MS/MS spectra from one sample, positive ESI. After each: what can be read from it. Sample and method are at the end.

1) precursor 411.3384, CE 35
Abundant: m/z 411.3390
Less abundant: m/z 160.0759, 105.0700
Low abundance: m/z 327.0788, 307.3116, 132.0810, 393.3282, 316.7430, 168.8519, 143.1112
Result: Ranked ion formulas (unconfirmed): C27H43N2O+, score 0.94. If right, neutral C27H42N2O, [M+H]+. Under C27H43N2O+: main product ions: 393.3282 C27H41N2+, 307.3116 C20H39N2+, 160.0759 C10H10NO+, 132.0810 C9H10N+, 105.0700 C8H9+. Precursor loses H2O to 393.3282. Elutes at 151 s.

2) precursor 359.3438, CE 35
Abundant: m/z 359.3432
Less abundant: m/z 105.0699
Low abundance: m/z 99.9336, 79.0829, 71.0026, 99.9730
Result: Ranked ion formulas (unconfirmed): C24H43N2+, score 0.14. Low-mass fragments fit 105.0699 C8H9+. Elutes at 158 s.

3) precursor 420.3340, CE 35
Abundant: m/z 171.1383 [C10H19O2+]
Low abundance: m/z 149.0235, 73.0284, 71.0854, 420.3370 [C22H46NO6+ (precursor)]
Result: Tentatively Triethylene glycol bis(2-ethylhexanoate), CCCCC(CC)C(=O)OCCOCCOCCOC(=O)C(CC)CCCC (C22H42O6, [M+NH4]+). Confidence 0.60. Elutes at 156 s.
Chance of each structure for C22H42O6 [M+NH4]+: Triethylene glycol bis(2-ethylhexanoate), CCCCC(CC)C(=O)OCCOCCOCCOC(=O)C(CC)CCCC 60% | other 40%

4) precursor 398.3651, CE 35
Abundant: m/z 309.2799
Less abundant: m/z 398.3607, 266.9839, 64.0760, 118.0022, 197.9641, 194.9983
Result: Tentative composition C24H48NO3+. This scan alone may not settle the call. Elutes at 154 s.

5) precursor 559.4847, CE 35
Abundant: m/z 559.4845 [C35H63N2O3+ (precursor)]
Less abundant: m/z 541.4742 [C35H61N2O2+]
Low abundance: m/z 445.3810, 269.1936, 527.4584 [C34H59N2O2+], 317.2963 [C21H37N2+], 133.0863, 523.4633 [C35H59N2O+], 373.3600, 541.4275
Result: Tentative composition C35H63N2O3+. Confidence 0.51. Elutes at 156 s.

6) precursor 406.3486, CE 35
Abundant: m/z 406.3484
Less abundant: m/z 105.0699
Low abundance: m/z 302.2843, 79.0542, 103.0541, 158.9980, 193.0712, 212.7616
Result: Ranked ion formulas (unconfirmed): C29H44N+, score 0.75. Under C29H44N+: assigned ions: 302.2843 C21H36N+, 105.0699 C8H9+. Elutes at 151 s.

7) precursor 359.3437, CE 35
Abundant: m/z 359.3430 [C24H43N2+ (precursor)]
Less abundant: m/z 105.0699 [C8H9+]
Low abundance: m/z 308.3713, 73.9368, 92.0840, 61.0447
Result: Tentative composition C24H43N2+. This scan alone may not settle the call. Confidence 0.84. Elutes at 152 s.
Chance of each structure for C24H42N2 [M+H]+: 1-[(4-methylphenyl)methyl]-4-(10-methylundecyl)piperazine, Cc1ccc(CN2CCN(CCCCCCCCCC(C)C)CC2)cc1 18% | Feclemine, CCN(CC)CC(CN(CC)CC)C(c1ccccc1)C1CCCCC1 3% | other 79%

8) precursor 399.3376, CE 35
Abundant: m/z 399.3379
Less abundant: m/z 160.0760, 296.2950
Low abundance: m/z 132.0809, 121.0650, 132.0445, 240.2691, 81.0700, 95.0856, 339.2223
Result: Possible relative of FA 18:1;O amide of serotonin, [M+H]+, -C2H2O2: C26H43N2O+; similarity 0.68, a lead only. Ranked ion formulas (unconfirmed): C26H43N2O+, score 0.73. If right, neutral C26H42N2O, [M+H]+. Under C26H43N2O+: fragment formulas: 296.2950 C19H38NO+, 240.2691 C16H34N+, 160.0760 C10H10NO+, 132.0809 C9H10N+, 132.0445 C8H6NO+, 121.0650 C8H9O+, 95.0856 C7H11+, 81.0700 C6H9+. Elutes at 149 s.

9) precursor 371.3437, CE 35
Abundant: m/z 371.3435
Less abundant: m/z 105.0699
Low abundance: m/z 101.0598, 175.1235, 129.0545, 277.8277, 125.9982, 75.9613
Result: Low-mass fragments fit 129.0545 C6H9O3+, 105.0699 C8H9+, 101.0598 C5H9O2+. Elutes at 152 s.

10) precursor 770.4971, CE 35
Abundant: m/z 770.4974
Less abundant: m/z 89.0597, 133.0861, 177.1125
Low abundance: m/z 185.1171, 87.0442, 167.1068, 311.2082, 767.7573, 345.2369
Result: Likely Monactin, CCC1CC2CCC(O2)C(C)C(=O)OC(C)CC2CCC(O2)C(C)C(=O)OC(C)CC2CCC(O2)C(C)C(=O)OC(C)CC2CCC(O2)C(C)C(=O)O1 (C41H66O12, [M+NH4]+). What was isolated is the M+2 isotope of that ion. Confidence 0.76. The spectrum may be mixed. Elutes at 152 s.

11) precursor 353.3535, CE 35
Abundant: m/z 353.3546 [C22H45N2O+ (precursor)], 336.3273 [C22H42NO+]
Less abundant: m/z 72.0808 [C4H10N+]
Low abundance: m/z 178.9822, 146.8797, 76.0263, 70.9952
Result: A weak lead: FA 18:1 amide of putrescine, C22H44N2O, [M+H]+. Confidence 0.59. Elutes at 157 s.

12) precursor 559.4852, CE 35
Abundant: m/z 559.4847 [C35H63N2O3+ (precursor)]
Less abundant: m/z 541.4741 [C35H61N2O2+]
Low abundance: m/z 373.3594 [C25H45N2+], 89.0597, 523.4647, 133.0858, 87.0443 [C4H7O2+], 129.0885, 165.0722
Result: Tentative composition C35H63N2O3+. Confidence 0.54. Elutes at 151 s.

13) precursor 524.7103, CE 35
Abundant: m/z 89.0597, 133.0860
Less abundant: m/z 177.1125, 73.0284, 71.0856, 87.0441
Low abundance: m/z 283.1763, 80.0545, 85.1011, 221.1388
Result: Low-mass fragments fit 89.0597 C4H9O2+, 87.0441 C4H7O2+, 85.1011 C6H13+, 73.0284 C3H5O2+, 71.0856 C5H11+. The spectrum may be mixed. Elutes at 149 s.

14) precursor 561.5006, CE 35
Abundant: m/z 561.4998 [C35H65N2O3+ (precursor)]
Less abundant: m/z 543.4896 [C35H63N2O2+]
Low abundance: m/z 373.3596, 525.4790 [C35H61N2O+], 554.8458, 105.0701, 268.0892, 555.4534, 317.2972, 298.9055
Result: Tentative composition C35H65N2O3+. Confidence 0.79. Elutes at 151 s.
Chance of each structure for C35H64N2O3 [M+H]+: CCCCCCCCCCCCC(O)C1CCC(C(O)CCCCCCCCCCCCCc2ncccn2)O1 (in silico) 10% | CCCCCCCCCCCCCC(O)C1CCC(C(O)CCCCCCCCCCCCc2ncccn2)O1 (in silico) 3% | other 87%

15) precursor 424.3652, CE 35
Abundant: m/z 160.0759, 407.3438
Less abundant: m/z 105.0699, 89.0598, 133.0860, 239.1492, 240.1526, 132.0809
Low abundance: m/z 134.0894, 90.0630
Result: Ion formula C22H50NO6+; adduct and structure open. This scan alone may not settle the call. Elutes at 159 s.

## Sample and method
Sample origin: Homo sapiens
Acquired on: Obitrap ID-X Tribrid
Study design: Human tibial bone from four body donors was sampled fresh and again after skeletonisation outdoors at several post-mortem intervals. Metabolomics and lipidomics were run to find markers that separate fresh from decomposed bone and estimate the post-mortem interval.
This injection: method: reversed-phase C18, positive ESI, lipidomics; time: 219 days post-mortem; decomposition stage: Skeletonised; material: tibial bone; clinical group: deceased body donor
Title: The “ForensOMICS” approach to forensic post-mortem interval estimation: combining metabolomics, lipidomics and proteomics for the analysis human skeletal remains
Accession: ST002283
